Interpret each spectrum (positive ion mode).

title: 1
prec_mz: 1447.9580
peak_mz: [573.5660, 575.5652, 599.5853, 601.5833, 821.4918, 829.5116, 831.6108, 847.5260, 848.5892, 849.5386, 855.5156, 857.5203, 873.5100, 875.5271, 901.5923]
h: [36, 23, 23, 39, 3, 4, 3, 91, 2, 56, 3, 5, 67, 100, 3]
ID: Tentative composition C79H142NaO17P2+. This ion alone may not settle the call. Some main peaks are unassigned, so the spectrum may be mixed. It comes off at 65.3 min.

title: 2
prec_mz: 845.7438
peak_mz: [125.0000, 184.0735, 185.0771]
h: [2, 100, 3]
ion: [null, "C5H15NO4P+", null]
ID: A weak lead: PE-Cer 47:0;O2, C49H101N2O6P, [M+H]+. A better scan would help confirm this. Confidence 0.67. It comes off at 66.6 min.

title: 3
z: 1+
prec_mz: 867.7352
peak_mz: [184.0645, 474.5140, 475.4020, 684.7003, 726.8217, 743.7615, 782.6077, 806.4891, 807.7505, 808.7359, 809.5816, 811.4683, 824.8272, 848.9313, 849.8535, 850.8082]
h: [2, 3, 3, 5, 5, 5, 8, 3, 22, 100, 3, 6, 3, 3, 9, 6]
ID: Tentative composition C51H99N2O8+. This ion alone may not settle the call. It comes off at 67.0 min.

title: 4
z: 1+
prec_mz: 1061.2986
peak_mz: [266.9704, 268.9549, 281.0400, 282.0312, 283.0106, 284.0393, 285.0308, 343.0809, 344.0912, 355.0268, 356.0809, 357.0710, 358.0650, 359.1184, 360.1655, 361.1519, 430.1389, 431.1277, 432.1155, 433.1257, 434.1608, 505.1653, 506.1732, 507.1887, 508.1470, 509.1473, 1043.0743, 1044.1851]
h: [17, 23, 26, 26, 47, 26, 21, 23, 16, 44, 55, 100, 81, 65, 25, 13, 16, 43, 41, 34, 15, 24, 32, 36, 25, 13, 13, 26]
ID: Reads as siloxane background ion. A better scan would help confirm this. Confidence 0.93. It comes off at 68.3 min.

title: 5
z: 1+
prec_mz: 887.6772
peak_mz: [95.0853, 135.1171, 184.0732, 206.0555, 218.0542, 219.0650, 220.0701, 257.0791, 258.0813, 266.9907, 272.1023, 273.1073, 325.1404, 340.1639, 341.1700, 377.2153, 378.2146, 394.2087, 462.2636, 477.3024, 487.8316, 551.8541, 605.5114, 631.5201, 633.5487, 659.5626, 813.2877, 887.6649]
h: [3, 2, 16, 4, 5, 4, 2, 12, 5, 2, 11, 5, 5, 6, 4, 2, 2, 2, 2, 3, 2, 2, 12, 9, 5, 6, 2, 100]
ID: Low-mass fragments fit 135.1171 C10H15+, 95.0853 C7H11+. It comes off at 69.4 min.

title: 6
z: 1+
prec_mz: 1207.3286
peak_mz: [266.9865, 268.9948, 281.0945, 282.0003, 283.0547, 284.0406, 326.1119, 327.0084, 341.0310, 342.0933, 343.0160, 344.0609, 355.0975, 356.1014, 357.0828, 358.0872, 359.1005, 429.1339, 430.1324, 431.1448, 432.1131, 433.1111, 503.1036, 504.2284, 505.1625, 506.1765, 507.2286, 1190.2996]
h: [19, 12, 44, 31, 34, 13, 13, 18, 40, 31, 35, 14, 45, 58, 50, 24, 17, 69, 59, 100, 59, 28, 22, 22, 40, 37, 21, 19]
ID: Reads as siloxane background ion. A better scan would help confirm this. Confidence 0.93. It comes off at 69.5 min.

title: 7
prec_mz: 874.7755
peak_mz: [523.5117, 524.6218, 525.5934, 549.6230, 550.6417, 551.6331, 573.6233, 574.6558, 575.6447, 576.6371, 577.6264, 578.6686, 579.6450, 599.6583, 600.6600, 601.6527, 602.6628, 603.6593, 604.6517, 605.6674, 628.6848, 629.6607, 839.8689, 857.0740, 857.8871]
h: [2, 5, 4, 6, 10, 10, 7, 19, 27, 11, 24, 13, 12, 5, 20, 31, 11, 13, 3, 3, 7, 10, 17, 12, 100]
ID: Tentative composition C55H102NO6+. The selected precursor is its M+2 isotope peak. It comes off at 70.1 min.

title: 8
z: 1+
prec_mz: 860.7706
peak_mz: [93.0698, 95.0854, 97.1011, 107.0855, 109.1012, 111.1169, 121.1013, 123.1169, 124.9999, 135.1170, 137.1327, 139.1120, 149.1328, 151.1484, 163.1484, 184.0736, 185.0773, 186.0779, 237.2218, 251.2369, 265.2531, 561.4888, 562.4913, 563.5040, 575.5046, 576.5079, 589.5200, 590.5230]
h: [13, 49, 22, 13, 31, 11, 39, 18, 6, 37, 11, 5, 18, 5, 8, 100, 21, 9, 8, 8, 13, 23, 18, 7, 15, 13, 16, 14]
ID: Low-mass fragments fit 163.1484 C12H19+, 151.1484 C11H19+, 149.1328 C11H17+, 139.1120 C9H15O+, 137.1327 C10H17+, 135.1170 C10H15+, 123.1169 C9H15+, 121.1013 C9H13+, 111.1169 C8H15+, 109.1012 C8H13+, 107.0855 C8H11+, 97.1011 C7H13+, 95.0854 C7H11+, 93.0698 C7H9+. It comes off at 70.2 min.

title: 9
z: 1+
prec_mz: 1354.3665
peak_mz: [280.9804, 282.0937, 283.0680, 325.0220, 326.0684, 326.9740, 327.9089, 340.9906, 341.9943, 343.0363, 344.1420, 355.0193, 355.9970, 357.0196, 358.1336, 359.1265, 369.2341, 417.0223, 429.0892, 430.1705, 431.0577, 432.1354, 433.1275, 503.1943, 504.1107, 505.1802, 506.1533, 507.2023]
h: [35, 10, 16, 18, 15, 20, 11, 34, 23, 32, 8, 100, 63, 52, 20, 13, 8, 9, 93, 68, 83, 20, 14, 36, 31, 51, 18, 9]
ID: Reads as siloxane background ion. A better scan would help confirm this. Confidence 0.93. It comes off at 70.4 min.

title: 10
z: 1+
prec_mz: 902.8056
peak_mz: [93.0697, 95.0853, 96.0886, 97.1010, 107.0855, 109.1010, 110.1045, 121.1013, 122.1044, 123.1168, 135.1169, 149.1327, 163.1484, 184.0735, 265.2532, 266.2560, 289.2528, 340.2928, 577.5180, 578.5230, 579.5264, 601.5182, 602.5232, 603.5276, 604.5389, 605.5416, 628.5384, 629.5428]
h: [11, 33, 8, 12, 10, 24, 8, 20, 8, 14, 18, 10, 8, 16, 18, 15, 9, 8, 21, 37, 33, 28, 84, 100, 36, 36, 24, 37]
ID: Low-mass fragments fit 163.1484 C12H19+, 149.1327 C11H17+, 135.1169 C10H15+, 123.1168 C9H15+, 121.1013 C9H13+, 109.1010 C8H13+, 107.0855 C8H11+, 97.1010 C7H13+, 95.0853 C7H11+, 93.0697 C7H9+. It comes off at 70.8 min.

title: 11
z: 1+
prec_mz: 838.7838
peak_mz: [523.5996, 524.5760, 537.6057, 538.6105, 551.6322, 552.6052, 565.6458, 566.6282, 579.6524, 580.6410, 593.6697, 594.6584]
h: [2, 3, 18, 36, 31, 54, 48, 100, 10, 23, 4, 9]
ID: Tentative composition C52H104NO6+. It comes off at 71.6 min.

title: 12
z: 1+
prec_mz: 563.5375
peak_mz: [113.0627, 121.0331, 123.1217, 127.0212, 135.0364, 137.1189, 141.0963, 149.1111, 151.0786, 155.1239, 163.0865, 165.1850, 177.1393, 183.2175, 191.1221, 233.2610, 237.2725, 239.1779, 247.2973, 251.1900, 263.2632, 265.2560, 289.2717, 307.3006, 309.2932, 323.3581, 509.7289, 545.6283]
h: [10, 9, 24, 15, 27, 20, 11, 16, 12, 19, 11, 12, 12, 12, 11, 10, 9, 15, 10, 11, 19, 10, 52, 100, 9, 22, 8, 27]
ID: Tentative composition C37H71O3+. It comes off at 71.9 min.

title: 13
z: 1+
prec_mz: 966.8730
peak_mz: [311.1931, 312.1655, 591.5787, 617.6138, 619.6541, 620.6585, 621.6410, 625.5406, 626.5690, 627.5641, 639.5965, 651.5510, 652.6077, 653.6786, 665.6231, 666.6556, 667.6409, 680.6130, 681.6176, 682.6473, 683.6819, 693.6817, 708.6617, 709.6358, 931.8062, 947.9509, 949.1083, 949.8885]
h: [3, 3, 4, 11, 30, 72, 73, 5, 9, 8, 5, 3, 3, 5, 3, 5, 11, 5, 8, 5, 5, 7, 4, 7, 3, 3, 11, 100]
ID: Tentative composition C63H114NO5+. The selected precursor is its M+2 isotope peak. It comes off at 72.8 min.

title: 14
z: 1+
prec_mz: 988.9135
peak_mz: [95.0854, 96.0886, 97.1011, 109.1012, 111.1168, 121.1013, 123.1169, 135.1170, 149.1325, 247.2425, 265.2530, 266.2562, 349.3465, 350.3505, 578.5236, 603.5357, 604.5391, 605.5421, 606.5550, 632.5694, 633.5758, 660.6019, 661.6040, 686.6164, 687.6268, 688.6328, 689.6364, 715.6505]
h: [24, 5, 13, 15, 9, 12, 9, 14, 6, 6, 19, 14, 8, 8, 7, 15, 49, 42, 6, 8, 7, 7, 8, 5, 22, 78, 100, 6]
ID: Tentative composition C63H120NO6+. The selected precursor is its M+2 isotope peak. It comes off at 73.1 min.

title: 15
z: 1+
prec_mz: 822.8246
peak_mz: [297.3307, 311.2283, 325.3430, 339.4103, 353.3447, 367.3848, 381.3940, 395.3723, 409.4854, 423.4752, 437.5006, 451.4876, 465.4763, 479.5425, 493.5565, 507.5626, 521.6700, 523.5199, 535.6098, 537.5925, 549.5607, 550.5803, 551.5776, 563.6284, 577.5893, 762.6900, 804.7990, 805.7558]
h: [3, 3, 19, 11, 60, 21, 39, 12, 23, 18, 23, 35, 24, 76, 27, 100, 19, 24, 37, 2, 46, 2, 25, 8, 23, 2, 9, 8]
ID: Tentative composition C53H108NO4+. It comes off at 74.1 min.

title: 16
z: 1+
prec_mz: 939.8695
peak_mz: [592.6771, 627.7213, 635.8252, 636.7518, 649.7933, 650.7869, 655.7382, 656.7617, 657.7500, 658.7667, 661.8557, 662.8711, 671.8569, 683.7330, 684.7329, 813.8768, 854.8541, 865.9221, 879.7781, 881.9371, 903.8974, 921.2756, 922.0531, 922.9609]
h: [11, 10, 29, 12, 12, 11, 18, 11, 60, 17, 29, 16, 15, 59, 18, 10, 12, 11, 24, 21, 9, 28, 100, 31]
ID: Tentative composition C60H116NaO5+. This ion alone may not settle the call. It comes off at 74.6 min.

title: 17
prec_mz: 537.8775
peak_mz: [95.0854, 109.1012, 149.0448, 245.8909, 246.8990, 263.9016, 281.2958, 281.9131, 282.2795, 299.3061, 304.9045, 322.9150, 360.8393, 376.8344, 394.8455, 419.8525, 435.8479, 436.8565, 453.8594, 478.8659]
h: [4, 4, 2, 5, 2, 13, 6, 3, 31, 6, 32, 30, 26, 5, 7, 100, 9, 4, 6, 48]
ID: Reads as inorganic or metal-containing ion. Confidence 0.80. It comes off at 76.3 min.

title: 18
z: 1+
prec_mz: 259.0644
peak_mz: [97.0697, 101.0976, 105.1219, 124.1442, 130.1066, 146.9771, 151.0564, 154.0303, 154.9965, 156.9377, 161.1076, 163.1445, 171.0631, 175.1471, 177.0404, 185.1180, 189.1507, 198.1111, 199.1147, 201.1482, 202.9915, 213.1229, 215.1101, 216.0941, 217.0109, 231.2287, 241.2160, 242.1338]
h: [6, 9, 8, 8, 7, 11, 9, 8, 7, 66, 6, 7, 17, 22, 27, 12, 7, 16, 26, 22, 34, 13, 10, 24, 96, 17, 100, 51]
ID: Unassigned. It comes off at 79.7 min.

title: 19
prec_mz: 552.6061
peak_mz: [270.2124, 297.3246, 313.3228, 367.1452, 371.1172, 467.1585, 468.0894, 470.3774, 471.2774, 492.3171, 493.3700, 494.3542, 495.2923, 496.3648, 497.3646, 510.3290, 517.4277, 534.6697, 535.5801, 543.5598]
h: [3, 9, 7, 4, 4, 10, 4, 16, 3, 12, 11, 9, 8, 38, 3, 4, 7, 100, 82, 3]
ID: Tentative composition C37H78NO+. It comes off at 80.2 min.

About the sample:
Organism or sample type: Homo sapiens
MS platform: LTQ Orbitrap Velos
Study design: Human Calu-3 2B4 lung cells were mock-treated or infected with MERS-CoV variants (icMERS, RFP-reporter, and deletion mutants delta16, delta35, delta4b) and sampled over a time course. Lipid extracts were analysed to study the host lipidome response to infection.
This injection: time: 12 hours; material: Calu-3 2B4 cells; treatment: MERS-CoV delta4b mutant infection; method: lipidomics, positive mode
Dataset: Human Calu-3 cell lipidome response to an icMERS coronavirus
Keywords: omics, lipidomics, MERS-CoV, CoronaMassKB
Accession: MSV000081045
